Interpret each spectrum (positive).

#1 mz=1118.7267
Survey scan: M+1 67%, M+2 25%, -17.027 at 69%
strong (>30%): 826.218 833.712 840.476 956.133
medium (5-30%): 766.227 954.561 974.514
Tentative composition C60H96N9O11+. This ion alone may not settle the call. Much of the strong signal is not assigned to this ion. Elutes at 38.6 min. CE 35.

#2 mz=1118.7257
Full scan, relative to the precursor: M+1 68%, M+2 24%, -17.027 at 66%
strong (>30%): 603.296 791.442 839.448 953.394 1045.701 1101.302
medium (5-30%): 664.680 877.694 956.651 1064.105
Tentative composition C60H96N9O11+. This ion alone may not settle the call. Much of the strong signal is not assigned to this ion. Elutes at 38.6 min. CE 35.

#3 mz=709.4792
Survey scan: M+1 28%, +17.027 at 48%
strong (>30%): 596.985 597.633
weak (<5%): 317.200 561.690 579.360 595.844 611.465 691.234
Tentative composition C40H70O8P+. A better scan would help confirm this. Much of the strong signal is not assigned to this ion. Elutes at 38.6 min. CE 35.

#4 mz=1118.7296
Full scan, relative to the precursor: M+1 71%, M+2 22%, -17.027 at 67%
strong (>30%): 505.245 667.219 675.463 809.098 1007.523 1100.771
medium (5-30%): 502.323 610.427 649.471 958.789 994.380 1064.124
Tentative composition C60H96N9O11+. This ion alone may not settle the call. Much of the strong signal is not assigned to this ion. Elutes at 38.6 min. CE 35.

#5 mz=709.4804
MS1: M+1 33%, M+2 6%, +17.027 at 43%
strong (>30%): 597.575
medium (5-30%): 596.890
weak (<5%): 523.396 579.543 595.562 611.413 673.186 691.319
Tentative composition C40H70O8P+. A better scan would help confirm this. Much of the strong signal is not assigned to this ion. Elutes at 38.7 min. CE 35.

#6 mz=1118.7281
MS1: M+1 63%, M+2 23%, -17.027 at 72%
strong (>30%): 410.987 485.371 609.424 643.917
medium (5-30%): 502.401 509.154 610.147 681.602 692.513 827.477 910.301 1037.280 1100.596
Tentative composition C60H96N9O11+. This ion alone may not settle the call. Much of the strong signal is not assigned to this ion. Elutes at 38.7 min. CE 35.

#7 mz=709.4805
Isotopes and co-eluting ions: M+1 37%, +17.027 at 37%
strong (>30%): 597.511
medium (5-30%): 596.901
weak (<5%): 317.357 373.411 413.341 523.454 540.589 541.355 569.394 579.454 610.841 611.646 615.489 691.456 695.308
Tentative composition C40H70O8P+. A better scan would help confirm this. Elutes at 38.7 min. CE 35.

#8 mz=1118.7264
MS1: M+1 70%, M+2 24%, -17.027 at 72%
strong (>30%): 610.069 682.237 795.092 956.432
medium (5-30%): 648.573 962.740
Tentative composition C60H96N9O11+. This ion alone may not settle the call. Much of the strong signal is not assigned to this ion. Elutes at 38.7 min. CE 35.

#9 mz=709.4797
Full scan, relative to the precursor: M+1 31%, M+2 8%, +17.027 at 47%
strong (>30%): 597.464 [C35H66O5P+ loss of C5H4O3]
weak (<5%): 281.154 317.267 413.297 463.475 523.529 541.378 596.130 598.141 611.398 677.015 691.449
[M+H]+ of C40H69O8P; a weak lead is CCC=CCC=CCC=CCCCCCCCC(=O)OC(COC(=O)CCCCCCCC=CCC=CCCCCC)COP(=O)(O)OC or something close to it. A better scan would help confirm this. Confidence 0.69. Elutes at 38.7 min. CE 35.
Chance of each structure for C40H69O8P [M+H]+: CCC=CCC=CCC=CCCCCCCCCCC(=O)OC(COC(=O)CCCCCCCC=CCC=CCCC)COP(=O)(O)OC, p=0.11; CCC=CCC=CCC=CCC=CCCCCCCCCC(=O)OC(COC(=O)CCCCCCCC=CCCCC)COP(=O)(O)OC, p=0.07; CCC=CCC=CCC=CCCCCCCCC(=O)OC(COC(=O)CCCCCCCC=CCC=CCCCCC)COP(=O)(O)OC, p=0.07; CCC=CCC=CCC=CCC=CCCCCCCC(=O)OC(COC(=O)CCCCCCCC=CCCCCCC)COP(=O)(O)OC, p=0.06; CCC=CCC=CCC=CCCCCCC(=O)OC(COC(=O)CCCCCCCCCC=CCC=CCCCCC)COP(=O)(O)OC, p=0.05; none of these, p=0.64

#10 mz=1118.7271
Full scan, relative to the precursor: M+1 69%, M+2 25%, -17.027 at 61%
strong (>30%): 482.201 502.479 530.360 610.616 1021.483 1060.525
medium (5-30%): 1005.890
Tentative composition C60H96N9O11+. This ion alone may not settle the call. Much of the strong signal is not assigned to this ion. Elutes at 38.8 min. CE 35.

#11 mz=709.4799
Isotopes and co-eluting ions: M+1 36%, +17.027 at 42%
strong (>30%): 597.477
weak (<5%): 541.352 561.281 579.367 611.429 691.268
[M+H]+ of C40H69O8P; a weak lead is CCC=CCC=CCC=CCCCCCCCC(=O)OC(COC(=O)CCCCCCCC=CCC=CCCCCC)COP(=O)(O)OC or something close to it. A better scan would help confirm this. Confidence 0.69. Elutes at 38.8 min. CE 35.
Chance of each structure for C40H69O8P [M+H]+: CCC=CCC=CCC=CCCCCCCCCCC(=O)OC(COC(=O)CCCCCCCC=CCC=CCCC)COP(=O)(O)OC, p=0.11; CCC=CCC=CCC=CCC=CCCCCCCCCC(=O)OC(COC(=O)CCCCCCCC=CCCCC)COP(=O)(O)OC, p=0.07; CCC=CCC=CCC=CCCCCCCCC(=O)OC(COC(=O)CCCCCCCC=CCC=CCCCCC)COP(=O)(O)OC, p=0.07; CCC=CCC=CCC=CCC=CCCCCCCC(=O)OC(COC(=O)CCCCCCCC=CCCCCCC)COP(=O)(O)OC, p=0.06; CCC=CCC=CCC=CCCCCCC(=O)OC(COC(=O)CCCCCCCCCC=CCC=CCCCCC)COP(=O)(O)OC, p=0.05; none of these, p=0.64

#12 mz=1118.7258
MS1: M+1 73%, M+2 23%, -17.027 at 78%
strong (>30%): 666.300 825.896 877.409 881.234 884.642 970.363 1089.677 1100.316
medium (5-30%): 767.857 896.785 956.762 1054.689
Tentative composition C60H96N9O11+. This ion alone may not settle the call. Confidence 0.79. Elutes at 38.8 min. CE 35.

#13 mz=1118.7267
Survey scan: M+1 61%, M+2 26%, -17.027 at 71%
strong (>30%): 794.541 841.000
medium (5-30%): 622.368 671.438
Tentative composition C60H96N9O11+. This ion alone may not settle the call. Much of the strong signal is not assigned to this ion. Elutes at 38.8 min. CE 35.

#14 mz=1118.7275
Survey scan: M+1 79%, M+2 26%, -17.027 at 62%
strong (>30%): 519.312 752.400 763.519 785.979 795.501 989.654
medium (5-30%): 654.556 796.513 1091.704 [C59H95N8O11+ loss of HCN]
Tentative composition C60H96N9O11+. This ion alone may not settle the call. Confidence 0.67. Elutes at 38.9 min. CE 35.

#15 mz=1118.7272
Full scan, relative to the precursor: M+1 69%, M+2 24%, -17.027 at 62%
strong (>30%): 686.632 877.490 1021.632 1099.831
medium (5-30%): 584.709 961.539 [C50H73N8O11+ loss of C10H23N] 1003.891 1008.616
Tentative composition C60H96N9O11+. This ion alone may not settle the call. Confidence 0.60. Elutes at 38.9 min. CE 35.

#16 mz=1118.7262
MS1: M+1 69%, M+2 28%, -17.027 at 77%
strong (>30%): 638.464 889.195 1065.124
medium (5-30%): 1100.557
Tentative composition C60H96N9O11+. This ion alone may not settle the call. Much of the strong signal is not assigned to this ion. Elutes at 38.9 min. CE 35.

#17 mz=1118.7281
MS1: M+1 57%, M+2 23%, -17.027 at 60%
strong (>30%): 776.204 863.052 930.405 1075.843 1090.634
Tentative composition C60H96N9O11+. This ion alone may not settle the call. Much of the strong signal is not assigned to this ion. Elutes at 39.0 min. CE 35.

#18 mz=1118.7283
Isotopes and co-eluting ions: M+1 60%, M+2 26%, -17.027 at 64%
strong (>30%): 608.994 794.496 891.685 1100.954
Tentative composition C60H96N9O11+. This ion alone may not settle the call. Elutes at 39.0 min. CE 35.

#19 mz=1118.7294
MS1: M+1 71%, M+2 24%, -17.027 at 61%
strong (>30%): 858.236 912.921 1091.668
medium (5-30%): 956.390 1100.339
Tentative composition C60H96N9O11+. This ion alone may not settle the call. Much of the strong signal is not assigned to this ion. Elutes at 39.0 min. CE 35.

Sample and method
Species named by the depositors: Brassica oleracea var. capitata
Instrument: LTQ-FT (Thermo Fisher Scientific)
Sample metadata: organism: Brassica oleracea var. capitata; tissue: leaf; cultivar: Hatukoi
Project: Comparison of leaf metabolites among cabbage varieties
